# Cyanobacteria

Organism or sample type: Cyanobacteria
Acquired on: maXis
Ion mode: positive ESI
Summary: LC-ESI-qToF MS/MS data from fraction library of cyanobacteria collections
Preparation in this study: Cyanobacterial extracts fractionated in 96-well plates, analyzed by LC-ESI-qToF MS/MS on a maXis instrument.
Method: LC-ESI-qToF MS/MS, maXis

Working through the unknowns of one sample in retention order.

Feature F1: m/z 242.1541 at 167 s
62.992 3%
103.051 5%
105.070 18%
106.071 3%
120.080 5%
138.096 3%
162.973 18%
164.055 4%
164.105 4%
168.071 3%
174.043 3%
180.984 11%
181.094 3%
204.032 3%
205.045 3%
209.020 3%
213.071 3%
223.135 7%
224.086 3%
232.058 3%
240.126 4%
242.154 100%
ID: Best ion formula, uncertain: C16H20NO+.

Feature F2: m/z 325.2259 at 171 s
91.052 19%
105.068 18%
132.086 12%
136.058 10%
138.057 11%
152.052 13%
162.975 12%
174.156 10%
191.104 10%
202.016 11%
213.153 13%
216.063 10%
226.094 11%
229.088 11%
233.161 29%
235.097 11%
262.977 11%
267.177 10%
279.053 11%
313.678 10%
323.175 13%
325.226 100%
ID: Best ion formula, uncertain: C21H29N2O+. Much of the strong signal is not assigned to this ion.

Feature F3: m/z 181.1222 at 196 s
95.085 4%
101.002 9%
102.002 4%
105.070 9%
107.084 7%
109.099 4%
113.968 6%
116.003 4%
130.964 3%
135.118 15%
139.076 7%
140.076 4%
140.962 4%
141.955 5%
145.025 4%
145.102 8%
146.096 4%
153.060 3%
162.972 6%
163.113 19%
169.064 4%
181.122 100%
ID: Composition C11H17O2+; not identified further.

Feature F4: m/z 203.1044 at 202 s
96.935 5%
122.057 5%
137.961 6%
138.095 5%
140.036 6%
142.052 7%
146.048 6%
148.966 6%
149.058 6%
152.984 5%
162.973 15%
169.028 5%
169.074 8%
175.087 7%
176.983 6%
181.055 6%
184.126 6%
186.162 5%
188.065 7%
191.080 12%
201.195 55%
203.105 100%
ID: Best ion formula, uncertain: C11H16NaO2+. This ion alone may not settle the call.

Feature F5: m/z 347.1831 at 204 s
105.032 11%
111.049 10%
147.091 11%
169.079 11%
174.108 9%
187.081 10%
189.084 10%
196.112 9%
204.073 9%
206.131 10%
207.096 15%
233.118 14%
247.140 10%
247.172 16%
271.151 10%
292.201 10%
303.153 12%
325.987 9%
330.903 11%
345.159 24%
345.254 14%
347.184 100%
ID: Best ion formula, uncertain: C20H27O5+. A better scan would help confirm this.

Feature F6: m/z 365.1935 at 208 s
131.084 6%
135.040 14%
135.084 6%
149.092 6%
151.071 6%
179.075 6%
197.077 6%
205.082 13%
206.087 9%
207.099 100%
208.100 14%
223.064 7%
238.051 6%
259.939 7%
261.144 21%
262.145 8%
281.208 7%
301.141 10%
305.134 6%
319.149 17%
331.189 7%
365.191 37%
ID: Ion C18H30NaO6+, likely [M+Na]+ of C18H30O6; structure open. A better scan would help confirm this. Confidence 0.82.
Annotated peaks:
135.040: C6H8NaO2+
149.092: C8H14NaO+
151.071: C7H12NaO2+
197.077: C8H14NaO4+ (loss of C10H16O2)
205.082: C10H14NaO3+ (loss of C8H16O3)
207.099: C10H16NaO3+ (loss of C8H14O3)
261.144: C14H22NaO3+ (loss of C4H8O3)
305.134: C15H22NaO5+ (loss of C3H8O)
319.149: C16H24NaO5+ (loss of C2H6O)
365.191: precursor

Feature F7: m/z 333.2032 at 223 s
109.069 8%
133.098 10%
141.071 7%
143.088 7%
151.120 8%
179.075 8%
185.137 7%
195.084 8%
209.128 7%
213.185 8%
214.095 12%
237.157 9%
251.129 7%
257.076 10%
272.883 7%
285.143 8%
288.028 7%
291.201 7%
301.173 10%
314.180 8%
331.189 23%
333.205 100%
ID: Best ion formula, uncertain: C20H29O4+. A better scan would help confirm this.

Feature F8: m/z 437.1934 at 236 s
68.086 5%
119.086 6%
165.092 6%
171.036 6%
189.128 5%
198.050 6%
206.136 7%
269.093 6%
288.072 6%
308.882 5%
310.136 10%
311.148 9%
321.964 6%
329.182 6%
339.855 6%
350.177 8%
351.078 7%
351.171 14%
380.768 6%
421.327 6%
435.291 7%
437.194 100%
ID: Best ion formula, uncertain: C24H30NaO6+. This ion alone may not settle the call.

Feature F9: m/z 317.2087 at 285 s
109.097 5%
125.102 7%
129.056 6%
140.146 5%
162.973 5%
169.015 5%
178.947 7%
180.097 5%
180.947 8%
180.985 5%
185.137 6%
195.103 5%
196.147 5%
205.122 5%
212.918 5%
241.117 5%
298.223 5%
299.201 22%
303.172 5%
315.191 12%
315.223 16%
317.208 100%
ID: Best ion formula, uncertain: C20H29O3+. A better scan would help confirm this.

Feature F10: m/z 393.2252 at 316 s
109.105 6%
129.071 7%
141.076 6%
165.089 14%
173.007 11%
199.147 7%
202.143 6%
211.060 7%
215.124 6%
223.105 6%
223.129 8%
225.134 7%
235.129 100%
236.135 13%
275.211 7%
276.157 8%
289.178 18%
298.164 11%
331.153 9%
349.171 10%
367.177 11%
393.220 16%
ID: Best ion formula, uncertain: C20H34NaO6+. A better scan would help confirm this. Confidence 0.76.
Annotated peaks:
129.071: C10H9+
165.089: C8H14NaO2+
215.124: C9H20NaO4+ (loss of C11H14O2)
223.129: C11H20NaO3+ (loss of C9H14O3)
225.134: C9H21O6+ (loss of C11H13Na)
235.129: C12H20NaO3+ (loss of C8H14O3)

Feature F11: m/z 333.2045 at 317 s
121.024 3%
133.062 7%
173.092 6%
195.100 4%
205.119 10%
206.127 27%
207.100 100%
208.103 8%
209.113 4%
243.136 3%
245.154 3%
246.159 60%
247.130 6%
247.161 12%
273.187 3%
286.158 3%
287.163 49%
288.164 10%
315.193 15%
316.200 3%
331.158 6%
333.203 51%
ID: Ion C18H30NaO4+, likely [M+Na]+ of C18H30O4; structure open. Confidence 0.83.
Annotated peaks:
133.062: C7H10NaO+
173.092: C10H14NaO+ (loss of C8H16O3)
205.119: C11H18NaO2+ (loss of C7H12O2)
247.130: C13H20NaO3+ (loss of C5H10O)
287.163: C16H24NaO3+ (loss of C2H6O)
315.193: C18H28NaO3+ (loss of H2O)
333.203: precursor

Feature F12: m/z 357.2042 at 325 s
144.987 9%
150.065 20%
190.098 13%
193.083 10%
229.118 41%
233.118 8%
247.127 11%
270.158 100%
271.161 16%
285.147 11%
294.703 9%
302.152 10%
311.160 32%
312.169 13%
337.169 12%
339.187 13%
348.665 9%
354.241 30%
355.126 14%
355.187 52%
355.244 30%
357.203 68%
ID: Best ion formula, uncertain: C20H30NaO4+. A better scan would help confirm this. Confidence 0.71.
Annotated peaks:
193.083: C9H14NaO3+ (loss of C11H16O)
229.118: C13H18NaO2+ (loss of C7H12O2)
233.118: C14H17O3+ (loss of C6H13NaO)
311.160: C18H24NaO3+ (loss of C2H6O)
357.203: precursor

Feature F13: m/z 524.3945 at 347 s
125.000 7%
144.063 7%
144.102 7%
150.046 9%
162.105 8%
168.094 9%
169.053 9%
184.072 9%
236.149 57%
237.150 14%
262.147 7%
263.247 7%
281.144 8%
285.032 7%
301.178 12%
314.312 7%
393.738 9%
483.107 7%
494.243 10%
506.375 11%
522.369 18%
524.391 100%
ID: Best ion formula, uncertain: C30H54NO6+.

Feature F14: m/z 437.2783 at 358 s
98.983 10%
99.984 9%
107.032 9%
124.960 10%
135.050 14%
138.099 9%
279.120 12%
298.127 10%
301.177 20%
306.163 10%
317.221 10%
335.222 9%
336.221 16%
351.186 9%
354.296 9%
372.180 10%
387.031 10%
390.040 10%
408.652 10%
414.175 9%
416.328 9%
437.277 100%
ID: Best ion formula, uncertain: C25H38N2NaO3+. This ion alone may not settle the call.

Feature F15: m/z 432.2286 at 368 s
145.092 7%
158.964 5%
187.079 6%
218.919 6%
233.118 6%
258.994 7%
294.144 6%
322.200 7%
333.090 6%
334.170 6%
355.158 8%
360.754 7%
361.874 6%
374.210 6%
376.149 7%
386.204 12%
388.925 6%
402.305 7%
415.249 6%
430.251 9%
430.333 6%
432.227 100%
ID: Best ion formula, uncertain: C23H36ClNNaO3+. This ion alone may not settle the call.

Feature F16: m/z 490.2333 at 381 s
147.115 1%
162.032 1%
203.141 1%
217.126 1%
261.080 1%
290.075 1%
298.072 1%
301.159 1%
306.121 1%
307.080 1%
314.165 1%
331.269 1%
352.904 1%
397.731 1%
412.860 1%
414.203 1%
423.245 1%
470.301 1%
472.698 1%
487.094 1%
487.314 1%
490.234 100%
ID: Best ion formula, uncertain: C25H38ClNNaO5+. This ion alone may not settle the call.

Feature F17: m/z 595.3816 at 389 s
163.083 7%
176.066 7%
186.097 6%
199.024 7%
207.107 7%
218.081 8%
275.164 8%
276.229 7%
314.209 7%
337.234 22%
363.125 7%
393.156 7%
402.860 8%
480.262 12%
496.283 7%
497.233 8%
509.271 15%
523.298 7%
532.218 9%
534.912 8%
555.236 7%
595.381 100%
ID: Best ion formula, uncertain: C31H56NaO9+. This ion alone may not settle the call.

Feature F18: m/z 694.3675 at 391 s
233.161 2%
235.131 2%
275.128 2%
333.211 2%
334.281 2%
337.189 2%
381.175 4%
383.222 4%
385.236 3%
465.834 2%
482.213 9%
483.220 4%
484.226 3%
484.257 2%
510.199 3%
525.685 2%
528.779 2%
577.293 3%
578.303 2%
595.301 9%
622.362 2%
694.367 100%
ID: Tentatively palmyramide A, CCCC1OC(=O)C(C(C)C)N=C(O)C(C(C)C)N(C)C(=O)C2CCCN2C(=O)C(Cc2ccccc2)OC(=O)C(C)OC(=O)C1(C)C or a related isomer (C36H53N3O9, [M+Na]+). A better scan would help confirm this. Confidence 0.58.
Annotated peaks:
233.161: C12H22N2NaO+
333.211: C17H30N2NaO3+
694.367: precursor
Structure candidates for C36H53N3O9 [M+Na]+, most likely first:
palmyramide A, CCCC1OC(=O)C(C(C)C)N=C(O)C(C(C)C)N(C)C(=O)C2CCCN2C(=O)C(Cc2ccccc2)OC(=O)C(C)OC(=O)C1(C)C (0.29)
something else (0.71)

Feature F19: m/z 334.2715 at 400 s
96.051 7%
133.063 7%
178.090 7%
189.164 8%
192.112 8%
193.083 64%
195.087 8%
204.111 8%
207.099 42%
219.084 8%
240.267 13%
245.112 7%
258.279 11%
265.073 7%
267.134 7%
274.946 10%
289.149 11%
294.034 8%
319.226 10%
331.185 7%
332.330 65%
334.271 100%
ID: Best ion formula, uncertain: C19H37NNaO2+. This ion alone may not settle the call.

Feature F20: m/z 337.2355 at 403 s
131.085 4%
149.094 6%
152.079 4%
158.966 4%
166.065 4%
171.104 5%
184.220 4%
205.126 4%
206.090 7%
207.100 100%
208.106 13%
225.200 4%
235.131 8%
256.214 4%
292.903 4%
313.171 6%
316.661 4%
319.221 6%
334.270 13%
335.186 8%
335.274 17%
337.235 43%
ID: Ion C18H34NaO4+, likely [M+Na]+ of C18H34O4; structure open. A better scan would help confirm this. Confidence 0.87.
Annotated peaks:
207.100: C10H16NaO3+ (loss of C8H18O)
235.131: C12H20NaO3+ (loss of C6H14O)
319.221: C18H32NaO3+ (loss of H2O)
337.235: precursor

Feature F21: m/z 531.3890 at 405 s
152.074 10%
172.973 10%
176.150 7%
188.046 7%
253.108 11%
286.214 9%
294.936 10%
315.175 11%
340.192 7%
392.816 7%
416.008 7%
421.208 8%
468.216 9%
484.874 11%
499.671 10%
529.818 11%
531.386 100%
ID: Best ion formula, uncertain: C27H56NaO8+. This ion alone may not settle the call.

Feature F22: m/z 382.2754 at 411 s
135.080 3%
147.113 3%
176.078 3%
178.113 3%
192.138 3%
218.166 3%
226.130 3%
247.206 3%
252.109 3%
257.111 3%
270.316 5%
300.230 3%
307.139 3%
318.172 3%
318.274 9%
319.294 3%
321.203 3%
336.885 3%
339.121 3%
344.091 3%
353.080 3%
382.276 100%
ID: Composition C23H37NNaO2+; not identified further. This ion alone may not settle the call.
